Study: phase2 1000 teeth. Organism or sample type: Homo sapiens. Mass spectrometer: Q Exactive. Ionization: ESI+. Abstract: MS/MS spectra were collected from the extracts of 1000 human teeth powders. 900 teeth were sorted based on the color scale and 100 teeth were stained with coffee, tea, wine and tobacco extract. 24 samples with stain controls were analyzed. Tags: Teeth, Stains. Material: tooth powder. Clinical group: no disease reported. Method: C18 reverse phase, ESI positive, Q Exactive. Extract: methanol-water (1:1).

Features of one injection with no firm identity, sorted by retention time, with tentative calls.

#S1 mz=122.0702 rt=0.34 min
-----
122.070 | 100.00 [precursor]
95.060 | 47.41 [C5H7N2+]
82.052 | 17.94
81.044 | 11.85 [C4H5N2+]
-----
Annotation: C6H8N3+; most likely C6H7N3 as [M+H]+. No structure assigned. Estimated probability 0.81.
Ranked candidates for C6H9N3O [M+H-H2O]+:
4-Amino-5-hydroxymethyl-2-methylpyrimidine, Cc1ncc(CO)c(=N)[nH]1: 12%
none of these: 88%

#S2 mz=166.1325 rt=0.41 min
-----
166.132 | 100.00 [precursor]
148.075 | 28.24
97.075 | 21.69 [C5H9N2+]
95.060 | 18.86 [C5H7N2+]
138.101 | 10.41 [C7H12N3+]
149.106 | 8.90 [C9H13N2+]
120.080 | 8.41 [C8H10N+]
149.069 | 6.87
121.075 | 4.60 [C7H9N2+]
148.086 | 4.27
109.075 | 3.33 [C6H9N2+]
124.086 | 3.11 [C6H10N3+]
123.091 | 2.71 [C7H11N2+]
123.054 | 2.23
96.044 | 2.19
84.080 | 2.07 [C5H10N+]
82.065 | 2.04 [C5H8N+]
138.065 | 1.49
80.049 | 1.39 [C5H6N+]
107.060 | 1.28 [C6H7N2+]
135.054 | 1.26
-----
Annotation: C9H16N3+; most likely C9H15N3 as [M+H]+. No structure assigned. Estimated probability 0.93.
Ranked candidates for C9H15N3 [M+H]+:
5-[(2R,3S)-2-ethylpyrrolidin-3-yl]-1H-imidazole, CCC1NCCC1c1cnc[nH]1: 14%
tetrydamine, CNc1c2c(nn1C)CCCC2: 9%
none of these: 77%

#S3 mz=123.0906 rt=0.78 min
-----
123.091 | 100.00 [precursor]
81.044 | 20.58 [C4H5N2+]
96.044 | 18.52
106.072 | 5.05
95.060 | 4.83 [C5H7N2+]
96.080 | 4.58 [C6H10N+]
94.028 | 3.65
108.067 | 2.55 [C6H8N2+•]
79.017 | 2.55
99.054 | 2.00
95.049 | 1.50
82.065 | 1.35 [C5H8N+]
88.022 | 1.20
79.054 | 0.96 [C6H7+]
106.065 | 0.79
78.033 | 0.63
-----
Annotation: Best ion formula, uncertain: C7H11N2+. Estimated probability 0.57.

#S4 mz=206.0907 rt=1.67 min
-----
206.091 | 100.00 [precursor]
178.096 | 7.99 [C9H12N3O+]
109.075 | 6.48 [C6H9N2+]
150.101 | 2.95 [C8H12N3+]
189.100 | 2.82
188.117 | 2.66
179.116 | 2.11
161.069 | 2.06 [C9H9N2O+]
188.105 | 1.83
164.117 | 1.67
188.081 | 1.36 [C10H10N3O+]
164.081 | 1.26 [C8H10N3O+]
96.080 | 1.12 [C6H10N+]
110.070 | 1.11 [C5H8N3+]
160.086 | 1.10 [C9H10N3+]
178.132 | 1.03
84.080 | 0.96
82.065 | 0.93 [C5H8N+]
137.070 | 0.93 [C7H9N2O+]
133.075 | 0.91 [C8H9N2+]
121.075 | 0.91 [C7H9N2+]
160.111 | 0.84
161.105 | 0.84
152.093 | 0.81 [C8H12N2O+•]
189.065 | 0.78 [C10H9N2O2+]
189.136 | 0.77
105.069 | 0.76 [C8H9+]
136.074 | 0.71 [C8H10NO+]
94.064 | 0.71 [C6H8N+]
150.065 | 0.71 [C7H8N3O+]
136.049 | 0.70 [C6H6N3O+]
137.106 | 0.63
146.095 | 0.62
138.090 | 0.62 [C8H12NO+]
123.091 | 0.62 [C7H11N2+]
149.105 | 0.61
-----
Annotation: C10H12N3O2+; most likely C10H11N3O2 as [M+H]+. No structure assigned. Estimated probability 0.81.

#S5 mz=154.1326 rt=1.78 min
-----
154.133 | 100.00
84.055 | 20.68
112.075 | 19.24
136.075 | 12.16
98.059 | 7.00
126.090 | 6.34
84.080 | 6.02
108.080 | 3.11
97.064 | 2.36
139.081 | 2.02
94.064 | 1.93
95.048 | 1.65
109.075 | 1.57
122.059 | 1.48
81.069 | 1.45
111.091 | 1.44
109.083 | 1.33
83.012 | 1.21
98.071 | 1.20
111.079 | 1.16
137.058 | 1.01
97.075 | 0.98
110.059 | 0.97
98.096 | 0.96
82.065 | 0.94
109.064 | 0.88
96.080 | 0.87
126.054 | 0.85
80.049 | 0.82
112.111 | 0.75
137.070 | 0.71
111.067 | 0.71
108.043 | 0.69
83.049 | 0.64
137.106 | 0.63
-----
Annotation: C8H16N3+; most likely C8H15N3 as [M+H]+. No structure assigned.

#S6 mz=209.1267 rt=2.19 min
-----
209.126 | 100.00 [precursor]
191.080 | 32.54
181.132 | 25.37 [C10H17N2O+]
192.100 | 24.46 [C11H14NO2+]
164.106 | 23.96 [C10H14NO+]
191.116 | 19.49 [C11H15N2O+]
163.085 | 18.51 [C9H11N2O+]
150.090 | 13.95 [C9H12NO+]
100.075 | 12.97 [C5H10NO+]
138.054 | 12.46 [C7H8NO2+]
110.059 | 11.60 [C6H8NO+]
94.028 | 10.62 [C5H4NO+]
112.075 | 10.15 [C6H10NO+]
167.117 | 9.92 [C9H15N2O+]
164.069 | 9.88 [C9H10NO2+]
192.136 | 9.77
177.101 | 8.34 [C10H13N2O+]
136.074 | 8.28 [C8H10NO+]
84.080 | 7.80 [C5H10N+]
125.070 | 7.53 [C6H9N2O+]
134.059 | 6.48 [C8H8NO+]
132.080 | 6.13 [C9H10N+]
96.043 | 5.97 [C5H6NO+]
153.101 | 5.88 [C8H13N2O+]
122.095 | 5.77 [C8H12N+]
86.096 | 5.58 [C5H12N+]
163.121 | 5.46 [C10H15N2+]
150.054 | 5.38 [C8H8NO2+]
191.153 | 5.33
97.064 | 5.29 [C6H9O+]
113.070 | 5.16 [C5H9N2O+]
108.043 | 5.02 [C6H6NO+]
94.064 | 5.00 [C6H8N+]
124.075 | 4.95 [C7H10NO+]
149.070 | 4.85 [C8H9N2O+]
139.085 | 4.79 [C7H11N2O+]
-----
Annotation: Ion formula C11H17N2O2+; adduct and structure open. Estimated probability 0.91.

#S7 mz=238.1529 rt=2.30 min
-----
139.085 | 100.00 [C7H11N2O+]
238.153 | 77.49 [precursor]
221.127 | 23.46 [C12H17N2O2+]
193.132 | 17.03 [C11H17N2O+]
177.137 | 6.23 [C11H17N2+]
86.096 | 5.84 [C5H12N+]
121.075 | 5.25 [C7H9N2+]
221.161 | 5.00
84.080 | 4.71 [C5H10N+]
147.078 | 3.46
167.080 | 3.04
-----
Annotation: Best ion formula, uncertain: C12H20N3O2+. A better scan would help confirm this. Estimated probability 0.89.

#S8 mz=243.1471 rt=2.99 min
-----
243.147 | 100.00 [precursor]
199.131 | 13.66
91.054 | 9.95 [C7H7+]
152.093 | 5.20 [C8H12N2O+•]
199.085 | 3.44 [C12H11N2O+]
225.100 | 3.10
84.080 | 3.04 [C5H10N+]
109.100 | 2.68 [C8H13+]
137.070 | 2.25 [C7H9N2O+]
162.135 | 1.73
187.085 | 1.56 [C11H11N2O+]
120.080 | 1.55 [C8H10N+]
95.085 | 1.53 [C7H11+]
81.069 | 1.53 [C6H9+]
197.106 | 1.50 [C13H13N2+]
137.095 | 1.42 [C9H13O+]
119.085 | 1.25 [C9H11+]
215.116 | 1.21 [C13H15N2O+]
215.153 | 1.19 [C14H19N2+]
128.106 | 1.13 [C7H14NO+]
105.069 | 1.11 [C8H9+]
161.131 | 1.08 [C12H17+]
180.145 | 1.00
142.085 | 1.00
132.080 | 0.90 [C9H10N+]
198.089 | 0.89
151.086 | 0.89 [C8H11N2O+]
201.100 | 0.80 [C12H13N2O+]
86.096 | 0.77 [C5H12N+]
142.121 | 0.76
159.090 | 0.73 [C10H11N2+]
155.106 | 0.72
184.111 | 0.71 [C13H14N+]
190.130 | 0.71
226.120 | 0.71
118.064 | 0.65 [C8H8N+]
-----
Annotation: C15H19N2O+; most likely C15H18N2O as [M+H]+. No structure assigned. Estimated probability 0.82.
